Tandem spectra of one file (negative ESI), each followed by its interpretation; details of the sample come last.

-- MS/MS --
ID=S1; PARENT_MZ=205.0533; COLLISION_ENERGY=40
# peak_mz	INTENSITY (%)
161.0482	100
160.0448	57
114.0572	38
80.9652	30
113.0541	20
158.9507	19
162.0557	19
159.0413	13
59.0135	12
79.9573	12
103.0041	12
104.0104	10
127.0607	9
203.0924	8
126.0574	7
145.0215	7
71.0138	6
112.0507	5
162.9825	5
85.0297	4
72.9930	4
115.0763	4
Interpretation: Formula: undetermined. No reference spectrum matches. The spectrum may be mixed. tR 4.5 min.

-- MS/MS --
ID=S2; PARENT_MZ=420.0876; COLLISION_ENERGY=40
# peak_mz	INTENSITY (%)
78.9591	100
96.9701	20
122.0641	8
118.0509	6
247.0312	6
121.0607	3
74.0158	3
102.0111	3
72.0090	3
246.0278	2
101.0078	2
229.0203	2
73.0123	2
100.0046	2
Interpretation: Reads as inorganic or metal-containing ion. tR 4.5 min.

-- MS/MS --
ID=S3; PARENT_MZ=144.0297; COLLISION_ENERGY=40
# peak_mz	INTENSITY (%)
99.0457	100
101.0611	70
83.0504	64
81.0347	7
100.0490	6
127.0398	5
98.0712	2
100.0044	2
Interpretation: Formula: undetermined. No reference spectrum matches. tR 4.5 min.

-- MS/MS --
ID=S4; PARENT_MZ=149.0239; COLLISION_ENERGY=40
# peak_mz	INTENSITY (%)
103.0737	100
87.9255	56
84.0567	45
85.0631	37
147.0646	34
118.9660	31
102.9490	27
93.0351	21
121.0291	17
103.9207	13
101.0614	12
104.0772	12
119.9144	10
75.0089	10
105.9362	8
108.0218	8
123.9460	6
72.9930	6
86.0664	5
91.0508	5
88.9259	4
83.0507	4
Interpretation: Losses from the precursor: CO to 121.0291. Formula: undetermined. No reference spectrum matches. tR 4.5 min.

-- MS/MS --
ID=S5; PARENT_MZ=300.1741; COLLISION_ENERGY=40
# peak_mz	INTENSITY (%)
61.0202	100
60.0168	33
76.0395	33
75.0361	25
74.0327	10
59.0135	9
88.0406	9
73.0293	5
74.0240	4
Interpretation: Formula: undetermined. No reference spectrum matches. tR 4.5 min.

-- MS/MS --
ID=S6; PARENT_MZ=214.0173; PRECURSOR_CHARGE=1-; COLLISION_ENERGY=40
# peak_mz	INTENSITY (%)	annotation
214.0174	100	C8H8NO4S- precursor
172.0069	65	C6H6NO3S- loss of C2H2O
167.0321	42
134.0609	21	C8H8NO- loss of SO3
145.0499	12
79.9572	12
83.0501	9	C5H7O- loss of C3HNO3S
195.0411	7
101.0609	7
59.0134	7	C2H3O2- loss of C6H5NO2S
100.9804	5
125.0603	5
169.0445	5
87.0091	5	C3H3O3- loss of C5H5NOS
80.9653	4	HO3S- loss of C8H7NO
168.0371	4
57.0344	4	C3H5O- loss of C5H3NO3S
173.0090	4
71.0137	4	C3H3O2- loss of C5H5NO2S
73.0295	3	C3H5O2- loss of C5H3NO2S
185.0293	3
71.0503	2
Interpretation: Tentative composition C8H8NO4S-. tR 4.5 min.
Ranked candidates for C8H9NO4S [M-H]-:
- 4-acetamidobenzenesulfonic acid, CC(=O)Nc1ccc(S(=O)(=O)O)cc1, p=0.37
- 2-acetamidobenzenesulfonic acid, CC(=O)Nc1ccccc1S(=O)(=O)O, p=0.04
- not listed, p=0.59

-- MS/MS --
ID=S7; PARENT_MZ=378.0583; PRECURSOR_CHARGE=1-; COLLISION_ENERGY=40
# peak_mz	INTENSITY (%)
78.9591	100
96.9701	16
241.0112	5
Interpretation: Formula: undetermined. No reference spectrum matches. tR 4.5 min.

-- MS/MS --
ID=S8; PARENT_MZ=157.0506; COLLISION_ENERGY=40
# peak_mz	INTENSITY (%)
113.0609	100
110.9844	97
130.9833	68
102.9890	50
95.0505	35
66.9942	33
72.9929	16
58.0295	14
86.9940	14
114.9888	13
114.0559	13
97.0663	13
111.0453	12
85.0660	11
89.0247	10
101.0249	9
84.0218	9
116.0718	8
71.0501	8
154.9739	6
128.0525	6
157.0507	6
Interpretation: Tentative composition C7H9O4-. Much of the strong signal is not assigned to this ion. tR 4.5 min.

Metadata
Organism: Caenorhabditis elegans
Fraction: 4.5-5 min
Method: negative mode
Treatment: heat shock
Sample metadata: fractionation: fraction 4.5-5 min
Project: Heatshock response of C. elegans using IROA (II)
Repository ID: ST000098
